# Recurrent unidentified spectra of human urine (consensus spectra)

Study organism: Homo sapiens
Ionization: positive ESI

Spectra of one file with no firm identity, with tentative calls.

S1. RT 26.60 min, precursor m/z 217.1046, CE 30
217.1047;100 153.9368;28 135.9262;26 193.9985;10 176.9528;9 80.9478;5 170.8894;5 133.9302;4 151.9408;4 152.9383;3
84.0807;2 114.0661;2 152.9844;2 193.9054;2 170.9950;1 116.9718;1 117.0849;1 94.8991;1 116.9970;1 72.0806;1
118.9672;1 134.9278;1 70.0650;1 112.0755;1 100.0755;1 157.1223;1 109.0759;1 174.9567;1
Reads as inorganic or metal-containing ion. This scan alone may not settle the call. Estimated probability 0.75.

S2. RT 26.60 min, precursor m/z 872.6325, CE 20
309.2793;100 [C20H37O2+] 89.0597;9 [C4H9O2+] 133.0860;8 [C6H13O3+] 307.2636;5 [C20H35O2+] 353.3052;5 [C22H41O3+] 177.1122;4 [C8H17O4+] 139.0052;4 463.8068;4 413.0231;4 69.0246;4
387.2767;4 438.3483;4 660.3520;4 310.8203;4 363.1654;4 85.9375;3 457.8504;3 427.1146;3
Likely formula C44H86O15 ([M+NH4]+, ion C44H90NO15+). Estimated probability 0.88.
Ranked candidates for C44H86O15 [M+NH4]+: CCCCCCCCC=CCCCCCCCC(=O)OCCOCCOCCOCCOCCOCCOCCOCCOCCOCCOCCOCCOCCO (in silico): 20%; something else: 80%

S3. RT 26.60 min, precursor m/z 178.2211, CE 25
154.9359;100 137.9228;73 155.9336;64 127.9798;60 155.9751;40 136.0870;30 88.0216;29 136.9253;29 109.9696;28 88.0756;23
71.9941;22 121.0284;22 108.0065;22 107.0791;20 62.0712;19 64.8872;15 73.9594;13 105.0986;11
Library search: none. No confident formula.
